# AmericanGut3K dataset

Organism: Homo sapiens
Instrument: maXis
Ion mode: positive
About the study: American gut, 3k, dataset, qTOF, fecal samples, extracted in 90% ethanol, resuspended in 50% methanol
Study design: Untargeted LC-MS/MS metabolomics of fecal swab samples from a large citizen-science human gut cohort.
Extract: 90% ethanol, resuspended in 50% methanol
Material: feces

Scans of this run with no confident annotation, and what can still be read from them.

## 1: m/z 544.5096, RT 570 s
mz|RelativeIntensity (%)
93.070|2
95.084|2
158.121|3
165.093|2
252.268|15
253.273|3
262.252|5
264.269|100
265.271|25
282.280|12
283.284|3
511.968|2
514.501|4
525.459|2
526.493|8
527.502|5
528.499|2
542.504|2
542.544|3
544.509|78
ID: Best ion formula, uncertain: C36H66NO2+. This scan alone may not settle the call. Confidence 0.83.
Annotated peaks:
544.509 C36H66NO2+ (precursor)
264.269 C18H34N+
262.252 C18H32N+
252.268 C17H34N+

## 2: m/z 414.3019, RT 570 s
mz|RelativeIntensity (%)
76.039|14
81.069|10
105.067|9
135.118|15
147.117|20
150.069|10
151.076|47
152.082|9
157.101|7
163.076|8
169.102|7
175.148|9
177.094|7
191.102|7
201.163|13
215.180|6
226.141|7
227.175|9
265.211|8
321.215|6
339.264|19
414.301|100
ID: Composition C26H40NO3+; not identified further. This scan alone may not settle the call.

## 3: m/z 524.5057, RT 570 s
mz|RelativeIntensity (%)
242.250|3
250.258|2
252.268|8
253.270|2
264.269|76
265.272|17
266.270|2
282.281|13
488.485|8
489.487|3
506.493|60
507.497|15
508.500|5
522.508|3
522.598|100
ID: Composition C33H66NO3+; not identified further.

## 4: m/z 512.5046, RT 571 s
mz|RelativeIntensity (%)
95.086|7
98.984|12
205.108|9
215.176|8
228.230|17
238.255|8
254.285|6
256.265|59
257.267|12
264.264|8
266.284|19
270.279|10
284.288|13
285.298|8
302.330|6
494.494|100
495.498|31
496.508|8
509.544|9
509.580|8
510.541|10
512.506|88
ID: Composition C32H66NO3+; not identified further. This scan alone may not settle the call.

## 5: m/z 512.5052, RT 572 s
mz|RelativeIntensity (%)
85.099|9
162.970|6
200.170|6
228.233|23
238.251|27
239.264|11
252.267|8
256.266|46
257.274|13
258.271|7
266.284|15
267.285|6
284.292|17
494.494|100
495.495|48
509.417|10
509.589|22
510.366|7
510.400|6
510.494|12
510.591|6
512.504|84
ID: Composition C32H66NO3+; not identified further.

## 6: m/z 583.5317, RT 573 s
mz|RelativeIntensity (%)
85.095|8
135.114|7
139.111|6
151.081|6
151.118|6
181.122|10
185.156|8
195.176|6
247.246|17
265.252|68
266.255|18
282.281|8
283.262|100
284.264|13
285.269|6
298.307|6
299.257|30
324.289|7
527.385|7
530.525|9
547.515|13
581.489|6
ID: Composition C36H71O5+; not identified further. This scan alone may not settle the call. Confidence 0.93.
Candidates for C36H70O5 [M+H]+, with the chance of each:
8% 12-(12-hydroxyoctadecanoyloxy)octadecanoic acid, CCCCCCC(O)CCCCCCCCCCC(=O)OC(CCCCCC)CCCCCCCCCCC(=O)O
5% 12-(7-hydroxyoctadecanoyloxy)octadecanoic acid, CCCCCCCCCCCC(O)CCCCCC(=O)OC(CCCCCC)CCCCCCCCCCC(=O)O
4% 2-(2-hexadecanoyloxyethoxy)ethyl hexadecanoate, CCCCCCCCCCCCCCCC(=O)OCCOCCOC(=O)CCCCCCCCCCCCCCC
83% not listed
Annotated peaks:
299.257 C18H35O3+
283.262 C18H35O2+
265.252 C18H33O+
181.122 C11H17O2+
139.111 C9H15O+

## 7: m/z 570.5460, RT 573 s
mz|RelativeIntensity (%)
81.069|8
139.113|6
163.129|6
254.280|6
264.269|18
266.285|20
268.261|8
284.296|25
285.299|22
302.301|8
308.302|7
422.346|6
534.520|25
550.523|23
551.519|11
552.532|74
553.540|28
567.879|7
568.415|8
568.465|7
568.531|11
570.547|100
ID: Best ion formula, uncertain: C35H72NO4+.

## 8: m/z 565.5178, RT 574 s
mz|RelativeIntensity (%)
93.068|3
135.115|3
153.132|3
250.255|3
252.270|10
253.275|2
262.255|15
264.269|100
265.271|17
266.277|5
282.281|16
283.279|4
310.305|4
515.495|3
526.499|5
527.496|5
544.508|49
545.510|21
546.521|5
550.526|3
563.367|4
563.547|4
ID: Composition C36H69O4+; not identified further. This scan alone may not settle the call. Some main peaks are unassigned, so the spectrum may be mixed.

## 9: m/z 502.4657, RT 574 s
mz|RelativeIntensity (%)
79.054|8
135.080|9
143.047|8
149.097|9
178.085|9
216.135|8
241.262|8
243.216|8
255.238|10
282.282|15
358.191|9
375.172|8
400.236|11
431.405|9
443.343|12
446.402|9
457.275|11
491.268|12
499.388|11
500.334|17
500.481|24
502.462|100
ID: By mass alone: 149.097 C10H13O+, 135.080 C9H11O+, 79.054 C6H7+. No confident formula. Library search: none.

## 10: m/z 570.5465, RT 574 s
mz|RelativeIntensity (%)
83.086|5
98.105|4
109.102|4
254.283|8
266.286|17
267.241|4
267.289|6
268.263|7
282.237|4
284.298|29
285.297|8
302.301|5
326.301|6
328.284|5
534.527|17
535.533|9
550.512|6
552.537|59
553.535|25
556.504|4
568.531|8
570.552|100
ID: Mass differences fit H2O to 552.537. By mass alone: 83.086 C6H11+. No confident formula. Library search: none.

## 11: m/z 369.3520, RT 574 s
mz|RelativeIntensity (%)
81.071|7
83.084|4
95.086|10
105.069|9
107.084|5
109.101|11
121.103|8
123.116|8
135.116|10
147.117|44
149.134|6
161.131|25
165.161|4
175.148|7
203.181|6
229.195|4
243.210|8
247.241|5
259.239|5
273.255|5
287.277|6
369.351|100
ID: [M+H-2H2O]+ of C27H48O2; a weak lead is 5-beta-cholestan-3-beta,6-beta-diol, CC(C)CCCC(C)C1CCC2C3CC(O)C4CC(O)CCC4(C)C3CCC12C or something close to it. Confidence 0.61.
Candidates, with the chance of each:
14% Cholestan-3-One, CC(C)CCCC(C)C1CCC2C3CCC4CC(=O)CCC4(C)C3CCC12C as [M+H-H2O]+
5% 5-beta-cholestan-3-beta,6-beta-diol, CC(C)CCCC(C)C1CCC2C3CC(O)C4CC(O)CCC4(C)C3CCC12C as [M+H-2H2O]+
5% CC(C)CCCC(C)C1CCC2C3CCC4CC(O)CC(O)C4(C)C3CCC12C as [M+H-2H2O]+
3% 5alpha-Hydroxycholesterol, CC(C)CCCC(C)C1CCC2C3CCC4(O)CC(O)CCC4(C)C3CCC12C as [M+H-2H2O]+
3% 5beta-cholestane-3alpha,7alpha-diol, CC(C)CCCC(C)C1CCC2C3C(O)CC4CC(O)CCC4(C)C3CCC12C as [M+H-2H2O]+
70% not listed
Annotated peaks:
369.351 C27H45+ (precursor)
243.210 C18H27+ (C9H18 lost)
229.195 C17H25+ (C10H20 lost)
175.148 C13H19+ (C14H26 lost)
147.117 C11H15+
135.116 C10H15+
123.116 C9H15+
109.101 C8H13+
105.069 C8H9+
95.086 C7H11+
81.071 C6H9+

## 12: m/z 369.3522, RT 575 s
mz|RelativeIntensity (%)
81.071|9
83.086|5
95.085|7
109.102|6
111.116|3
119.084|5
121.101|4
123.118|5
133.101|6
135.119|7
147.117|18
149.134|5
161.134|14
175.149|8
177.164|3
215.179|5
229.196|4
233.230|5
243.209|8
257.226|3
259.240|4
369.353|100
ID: [M+H-2H2O]+ of C27H48O2; a weak lead is 5beta-cholestane-3alpha,7alpha-diol, CC(C)CCCC(C)C1CCC2C3C(O)CC4CC(O)CCC4(C)C3CCC12C or something close to it. Likely class: Steroids and steroid derivatives. Confidence 0.51.
Candidates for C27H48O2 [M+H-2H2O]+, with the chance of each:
13% 5-beta-cholestan-3-beta,6-beta-diol, CC(C)CCCC(C)C1CCC2C3CC(O)C4CC(O)CCC4(C)C3CCC12C
6% CC(C)CCCC(C)C1CCC2C3CCC4CC(O)CC(O)C4(C)C3CCC12C
5% 5beta-cholestane-3alpha,7alpha-diol, CC(C)CCCC(C)C1CCC2C3C(O)CC4CC(O)CCC4(C)C3CCC12C
5% 5alpha-Hydroxycholesterol, CC(C)CCCC(C)C1CCC2C3CCC4(O)CC(O)CCC4(C)C3CCC12C
71% not listed
Annotated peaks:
369.353 C27H45+ (precursor)
257.226 C19H29+ (C8H16 lost)
229.196 C17H25+ (C10H20 lost)
215.179 C16H23+ (C11H22 lost)
177.164 C13H21+ (C14H24 lost)
175.149 C13H19+ (C14H26 lost)
147.117 C11H15+
133.101 C10H13+
123.118 C9H15+
121.101 C9H13+
111.116 C8H15+
109.102 C8H13+
95.085 C7H11+
83.086 C6H11+
81.071 C6H9+

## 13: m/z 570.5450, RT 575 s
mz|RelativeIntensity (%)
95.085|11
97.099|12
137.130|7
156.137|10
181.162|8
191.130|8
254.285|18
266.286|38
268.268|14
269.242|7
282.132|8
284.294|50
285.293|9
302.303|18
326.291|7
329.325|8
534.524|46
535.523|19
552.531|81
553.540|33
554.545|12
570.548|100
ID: Composition C35H72NO4+; not identified further. This scan alone may not settle the call.

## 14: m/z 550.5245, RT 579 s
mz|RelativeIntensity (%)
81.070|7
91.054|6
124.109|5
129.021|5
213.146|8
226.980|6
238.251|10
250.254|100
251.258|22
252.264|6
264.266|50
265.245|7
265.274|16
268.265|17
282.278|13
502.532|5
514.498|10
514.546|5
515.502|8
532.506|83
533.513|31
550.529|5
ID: By mass alone: 91.054 C7H7+, 81.070 C6H9+. No confident formula. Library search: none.

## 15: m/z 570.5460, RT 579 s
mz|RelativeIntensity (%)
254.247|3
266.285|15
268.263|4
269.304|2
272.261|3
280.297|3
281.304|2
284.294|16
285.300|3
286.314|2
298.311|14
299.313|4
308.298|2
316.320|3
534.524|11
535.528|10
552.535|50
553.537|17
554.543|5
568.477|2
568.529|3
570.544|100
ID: Tentatively the lipid Cer 35:0;O3 (C35H71NO4, [M+H]+). Confidence 0.50.
Annotated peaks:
570.544 C35H72NO4+ (precursor)
552.535 C35H70NO3+ (H2O lost)
534.524 C35H68NO2+ (2 H2O lost)
298.311 C19H40NO+
284.294 C18H38NO+
268.263 C17H34NO+
266.285 C18H36N+
254.247 C16H32NO+

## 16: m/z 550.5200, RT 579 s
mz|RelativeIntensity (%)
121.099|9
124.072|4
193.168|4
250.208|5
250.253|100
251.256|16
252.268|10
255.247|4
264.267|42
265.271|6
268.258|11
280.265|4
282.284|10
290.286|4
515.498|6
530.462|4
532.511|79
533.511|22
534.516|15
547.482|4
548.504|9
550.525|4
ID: C35H68NO3+; most likely C35H67NO3 as [M+H]+. No structure assigned.

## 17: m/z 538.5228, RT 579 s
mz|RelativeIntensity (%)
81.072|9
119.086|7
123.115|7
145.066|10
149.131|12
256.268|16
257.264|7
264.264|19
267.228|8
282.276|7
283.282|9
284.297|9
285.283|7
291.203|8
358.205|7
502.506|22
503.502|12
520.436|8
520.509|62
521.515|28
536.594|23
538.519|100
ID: By mass alone: 119.086 C9H11+. No confident formula. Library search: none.

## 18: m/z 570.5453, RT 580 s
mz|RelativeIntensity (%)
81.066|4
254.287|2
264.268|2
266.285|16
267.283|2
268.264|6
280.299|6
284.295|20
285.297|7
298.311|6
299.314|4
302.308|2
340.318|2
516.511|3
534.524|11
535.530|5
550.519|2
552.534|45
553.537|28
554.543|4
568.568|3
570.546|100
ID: Tentatively the lipid Cer 35:0;O3 (C35H71NO4, [M+H]+). Confidence 0.50.
Annotated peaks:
570.546 C35H72NO4+ (precursor)
552.534 C35H70NO3+ (H2O lost)
534.524 C35H68NO2+ (2 H2O lost)
298.311 C19H40NO+
284.295 C18H38NO+
268.264 C17H34NO+
264.268 C18H34N+

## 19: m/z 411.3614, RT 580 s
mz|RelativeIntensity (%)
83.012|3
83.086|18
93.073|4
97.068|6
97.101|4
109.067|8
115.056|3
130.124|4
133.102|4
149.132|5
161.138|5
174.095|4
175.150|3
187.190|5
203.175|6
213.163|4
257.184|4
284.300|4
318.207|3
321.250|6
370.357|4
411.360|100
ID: Best ion formula, uncertain: C29H47O+. This scan alone may not settle the call.

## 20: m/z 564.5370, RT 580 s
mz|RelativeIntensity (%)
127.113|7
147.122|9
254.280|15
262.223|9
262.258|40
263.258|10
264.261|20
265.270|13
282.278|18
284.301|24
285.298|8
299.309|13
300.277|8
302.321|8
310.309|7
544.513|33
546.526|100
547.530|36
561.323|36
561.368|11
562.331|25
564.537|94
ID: Best ion formula, uncertain: C36H70NO3+.

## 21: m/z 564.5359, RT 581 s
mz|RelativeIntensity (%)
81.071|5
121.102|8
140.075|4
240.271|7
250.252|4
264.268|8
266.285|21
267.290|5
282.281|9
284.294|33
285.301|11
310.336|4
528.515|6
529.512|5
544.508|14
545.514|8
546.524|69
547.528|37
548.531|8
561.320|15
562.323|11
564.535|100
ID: C36H70NO3+; most likely C36H69NO3 as [M+H]+. No structure assigned.

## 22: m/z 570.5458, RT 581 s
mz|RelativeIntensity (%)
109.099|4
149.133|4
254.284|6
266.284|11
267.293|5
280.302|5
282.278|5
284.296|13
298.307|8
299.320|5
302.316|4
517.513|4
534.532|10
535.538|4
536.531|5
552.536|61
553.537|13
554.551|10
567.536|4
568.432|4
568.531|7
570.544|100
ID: C35H72NO4+; most likely C35H71NO4 as [M+H]+. No structure assigned. Confidence 0.82.
Annotated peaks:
570.544 C35H72NO4+ (precursor)
552.536 C35H70NO3+ (H2O lost)
266.284 C18H36N+
254.284 C17H36N+
149.133 C11H17+
